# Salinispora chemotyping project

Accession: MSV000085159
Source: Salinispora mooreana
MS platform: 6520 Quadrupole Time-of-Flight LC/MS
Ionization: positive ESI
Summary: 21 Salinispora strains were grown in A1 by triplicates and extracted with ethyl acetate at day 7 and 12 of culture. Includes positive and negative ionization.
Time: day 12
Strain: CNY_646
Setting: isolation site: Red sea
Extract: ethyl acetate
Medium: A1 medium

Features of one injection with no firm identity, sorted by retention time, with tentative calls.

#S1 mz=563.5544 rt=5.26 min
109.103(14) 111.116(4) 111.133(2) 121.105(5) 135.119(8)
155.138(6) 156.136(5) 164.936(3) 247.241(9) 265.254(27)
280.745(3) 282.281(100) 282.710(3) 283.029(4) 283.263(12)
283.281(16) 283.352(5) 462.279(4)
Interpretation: Ion formula C36H71N2O2+; adduct and structure open. A better scan would help confirm this.

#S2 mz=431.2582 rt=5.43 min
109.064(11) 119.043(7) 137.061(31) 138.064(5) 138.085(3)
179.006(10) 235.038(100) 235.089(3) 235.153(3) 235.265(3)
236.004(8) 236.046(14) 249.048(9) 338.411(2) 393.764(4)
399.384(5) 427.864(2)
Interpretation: Best ion formula, uncertain: C22H40O6P+. A better scan would help confirm this.

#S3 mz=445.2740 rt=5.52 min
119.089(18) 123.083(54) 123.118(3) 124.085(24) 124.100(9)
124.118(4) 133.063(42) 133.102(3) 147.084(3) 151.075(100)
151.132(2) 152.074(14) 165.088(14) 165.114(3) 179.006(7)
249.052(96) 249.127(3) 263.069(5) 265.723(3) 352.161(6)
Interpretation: Tentatively Salinipostin G, CCCCCCCCCCCCCCOP1(=O)OCC2COC(=O)C2=C(CCC)O1 or a related isomer (C23H41O6P, [M+H]+). Likely class: Lactones. Estimated probability 0.60.
Ranked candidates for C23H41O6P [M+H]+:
  Salinipostin G, CCCCCCCCCCCCCCOP1(=O)OCC2COC(=O)C2=C(CCC)O1: 60%
  something else: 40%

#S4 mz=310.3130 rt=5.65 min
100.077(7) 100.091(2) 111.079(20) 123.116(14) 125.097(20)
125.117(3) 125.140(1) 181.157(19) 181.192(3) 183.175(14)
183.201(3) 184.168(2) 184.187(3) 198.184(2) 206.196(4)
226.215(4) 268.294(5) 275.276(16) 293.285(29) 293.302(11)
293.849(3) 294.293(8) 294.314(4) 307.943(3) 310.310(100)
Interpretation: Mass differences fit NH3 to 293.285, H2O + NH3 to 275.276. C20H40NO+; most likely C20H39NO as [M+H]+. No structure assigned. A better scan would help confirm this. Estimated probability 0.82.

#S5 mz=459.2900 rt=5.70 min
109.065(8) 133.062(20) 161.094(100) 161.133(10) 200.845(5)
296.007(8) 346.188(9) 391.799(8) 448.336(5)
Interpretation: Best ion formula, uncertain: C24H44O6P+. A better scan would help confirm this. Some main peaks are unassigned, so the spectrum may be mixed.

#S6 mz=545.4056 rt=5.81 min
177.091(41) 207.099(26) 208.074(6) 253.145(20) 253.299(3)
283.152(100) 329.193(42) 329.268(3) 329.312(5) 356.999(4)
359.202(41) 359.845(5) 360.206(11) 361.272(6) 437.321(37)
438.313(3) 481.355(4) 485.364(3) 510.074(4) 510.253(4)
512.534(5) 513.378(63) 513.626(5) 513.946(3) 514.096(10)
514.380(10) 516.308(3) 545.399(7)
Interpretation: Mass differences fit CH4O to 513.378. C26H53N6O6+; most likely C26H52N6O6 as [M+H]+. No structure assigned. A better scan would help confirm this. Estimated probability 0.75.
Ranked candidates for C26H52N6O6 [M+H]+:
  CCCCCCCCCCCCOCN(COC)c1nc(N(COC)COC)nc(N(COC)COC)n1 (in silico): 16%
  something else: 84%

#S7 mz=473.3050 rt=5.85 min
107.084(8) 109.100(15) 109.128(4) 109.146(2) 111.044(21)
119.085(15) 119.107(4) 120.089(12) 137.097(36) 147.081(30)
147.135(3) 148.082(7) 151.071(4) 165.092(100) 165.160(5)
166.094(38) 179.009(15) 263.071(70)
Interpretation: [M+H]+ of C25H45O6P; probably Salinipostin A, CCCCCCCCCCCCCCCOP1(=O)OCC2COC(=O)C2=C(CCCC)O1 or a near isomer. Estimated probability 0.70.
Ranked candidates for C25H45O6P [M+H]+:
  Salinipostin A, CCCCCCCCCCCCCCCOP1(=O)OCC2COC(=O)C2=C(CCCC)O1: 70%
  something else: 30%

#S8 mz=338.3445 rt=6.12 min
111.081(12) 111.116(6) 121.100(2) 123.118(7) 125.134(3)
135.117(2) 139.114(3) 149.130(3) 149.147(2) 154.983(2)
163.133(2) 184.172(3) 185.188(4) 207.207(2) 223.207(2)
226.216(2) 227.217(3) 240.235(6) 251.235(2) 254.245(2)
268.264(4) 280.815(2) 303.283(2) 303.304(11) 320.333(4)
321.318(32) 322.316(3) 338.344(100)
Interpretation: Mass differences fit NH3 to 321.318, H2O to 320.333, H2O + NH3 to 303.304. Fragments: 303.304 C22H39+, 268.264 C17H34NO+, 111.116 C8H15+, 111.081 C7H11O+. Best ion formula, uncertain: C22H44NO+.
